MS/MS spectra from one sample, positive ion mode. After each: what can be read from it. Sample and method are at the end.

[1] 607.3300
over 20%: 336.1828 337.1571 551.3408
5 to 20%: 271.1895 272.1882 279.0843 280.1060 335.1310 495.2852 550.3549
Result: Best ion formula, uncertain: C33H51O6P2+. The selected precursor is its M+2 isotope peak. RT = 3309 s

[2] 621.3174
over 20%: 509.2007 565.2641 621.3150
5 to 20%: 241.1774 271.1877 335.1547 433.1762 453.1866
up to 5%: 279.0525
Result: Composition C33H51O7P2+; not identified further. This scan alone may not settle the call. RT = 3310 s

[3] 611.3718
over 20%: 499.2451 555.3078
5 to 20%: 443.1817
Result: Best ion formula, uncertain: C40H52O3P+. Class: Benzene and substituted derivatives. RT = 3311 s.
Assigned peaks: 443.1817 C28H28O3P+ (C12H24 lost) | 499.2451 C32H36O3P+ (C8H16 lost) | 555.3078 C36H44O3P+ (C4H8 lost)
Possible structures for C40H51O3P [M+H]+ (probability): CC(C)(C)c1ccc(OP(Oc2ccc(-c3ccccc3)cc2)Oc2ccc(C(C)(C)C)cc2C(C)(C)C)c(C(C)(C)C)c1 (in silico): 0.10 | something else: 0.90

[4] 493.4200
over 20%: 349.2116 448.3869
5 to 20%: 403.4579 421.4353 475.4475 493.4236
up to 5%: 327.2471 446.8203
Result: Ranked ion formulas (unconfirmed): C33H53N2O+ 0.09. RT = 3321 s

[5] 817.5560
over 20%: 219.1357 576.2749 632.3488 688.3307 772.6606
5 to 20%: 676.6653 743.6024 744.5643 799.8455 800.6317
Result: Ion C48H73N4O7+, likely [M+NH4]+ of C48H69N3O7; structure open. Another ion of the same compound would help confirm this. RT = 3330 s.
Assigned peaks: 219.1357 C9H19N2O4+ | 576.2749 C32H38N3O7+

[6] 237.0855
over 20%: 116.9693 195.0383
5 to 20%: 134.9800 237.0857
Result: Likely calcium adduct ion: CaC8H21O3S+. RT = 3353 s

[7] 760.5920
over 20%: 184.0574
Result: Best ion formula, uncertain: C42H83NO8P+. This scan alone may not settle the call. RT = 3357 s

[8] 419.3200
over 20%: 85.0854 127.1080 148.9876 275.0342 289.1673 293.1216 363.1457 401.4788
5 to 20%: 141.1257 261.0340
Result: Best ion formula, uncertain: C26H43O4+. This scan alone may not settle the call. Some main peaks are unassigned, so the spectrum may be mixed. RT = 3358 s

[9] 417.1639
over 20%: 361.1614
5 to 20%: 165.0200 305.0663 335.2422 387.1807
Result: Composition C19H31O6P2+; not identified further. This scan alone may not settle the call. Some main peaks are unassigned, so the spectrum may be mixed. RT = 3365 s

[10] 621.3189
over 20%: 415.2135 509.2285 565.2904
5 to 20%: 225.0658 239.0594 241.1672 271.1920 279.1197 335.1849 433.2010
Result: Ion C33H51O7P2+, likely [M+H]+ of C33H50O7P2; structure open. Class: Benzene and substituted derivatives. This scan alone may not settle the call. RT = 3371 s.
Assigned peaks: 271.1920 C15H27O4+ | 335.1849 C26H23+ | 509.2285 C26H39O6P2+ (C7H12O lost) | 565.2904 C30H47O6P2+ (C3H4O lost)
Possible structures for C33H50O7P2 [M+H]+ (probability): CC(C)(C)c1ccc(OP2OCC3(CO2)COP(=O)(Oc2ccc(C(C)(C)C)cc2C(C)(C)C)OC3)c(C(C)(C)C)c1: 0.29 | CC(C)(C)c1ccc(OP2(=O)OCC3(CO2)COP(=O)(c2ccc(C(C)(C)C)cc2C(C)(C)C)OC3)c(C(C)(C)C)c1 (in silico): 0.03 | something else: 0.68

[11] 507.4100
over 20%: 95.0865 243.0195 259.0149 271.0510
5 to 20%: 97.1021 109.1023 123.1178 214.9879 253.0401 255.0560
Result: Small ions: 97.1021 C7H13+. RT = 3380 s

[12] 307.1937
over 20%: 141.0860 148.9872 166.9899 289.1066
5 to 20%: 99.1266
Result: Best ion formula, uncertain: C18H27O4+. This scan alone may not settle the call. Some main peaks are unassigned, so the spectrum may be mixed. RT = 3399 s

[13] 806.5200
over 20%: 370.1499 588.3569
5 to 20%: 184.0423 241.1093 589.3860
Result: Ion C48H69N3NaO6+, likely [M+Na]+ of C48H69N3O6; structure open. This scan alone may not settle the call. RT = 3406 s.
Assigned peaks: 184.0423 C11H6NO2+ | 370.1499 C24H20NO3+
Possible structures for C48H69N3O6 [M+Na]+ (probability): Irganox 3114, CC(C)(C)c1cc(Cn2c(=O)n(Cc3cc(C(C)(C)C)c(O)c(C(C)(C)C)c3)c(=O)n(Cc3cc(C(C)(C)C)c(O)c(C(C)(C)C)c3)c2=O)cc(C(C)(C)C)c1O: 0.28 | something else: 0.72

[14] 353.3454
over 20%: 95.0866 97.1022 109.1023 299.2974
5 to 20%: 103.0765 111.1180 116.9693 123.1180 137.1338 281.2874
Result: Best ion formula, uncertain: C23H45O2+. RT = 3421 s.
Assigned peaks: 95.0866 C7H11+ | 97.1022 C7H13+ | 103.0765 C5H11O2+ | 109.1023 C8H13+ | 111.1180 C8H15+ | 123.1180 C9H15+ | 137.1338 C10H17+ | 281.2874 C19H37O+ (C4H8O lost) | 299.2974 C19H39O2+ (C4H6 lost)

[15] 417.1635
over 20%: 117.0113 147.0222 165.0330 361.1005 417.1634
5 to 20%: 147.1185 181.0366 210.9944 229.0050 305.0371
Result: [M+H]+ of C19H30O6P2; a weak lead is CC(C)(C)c1ccc(OP2OCC3(COP(O)OC3)CO2)c(C(C)(C)C)c1 or something close to it. RT = 3440 s.
Assigned peaks: 147.0222 C5H8O3P+ | 147.1185 C11H15+ | 210.9944 C5H9O5P2+ | 229.0050 C5H11O6P2+ (C14H20 lost) | 305.0371 C11H15O6P2+ (C8H16 lost) | 361.1005 C15H23O6P2+ (C4H8 lost) | 417.1634 C19H31O6P2+ precursor
Possible structures for C19H30O6P2 [M+H]+ (probability): CC(C)(C)c1ccc(OP2OCC3(COP(O)OC3)CO2)c(C(C)(C)C)c1: 0.35 | CC(C)(C)c1cccc(C(C)(C)C)c1OP1OCC2(COP(O)OC2)CO1 (in silico): 0.03 | something else: 0.62

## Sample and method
Sample origin: Mus musculus
Mass spectrometer: LTQ Orbitrap Velos
Preparation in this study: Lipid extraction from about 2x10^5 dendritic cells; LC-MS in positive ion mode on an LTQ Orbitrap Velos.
Method: lipidomics, positive mode, LTQ Orbitrap Velos
Time: 8 h
Treatment: mock inoculum
Material: dendritic cells
Data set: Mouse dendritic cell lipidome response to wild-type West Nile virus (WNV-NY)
Tags: omics, proteomics, West Nile virus
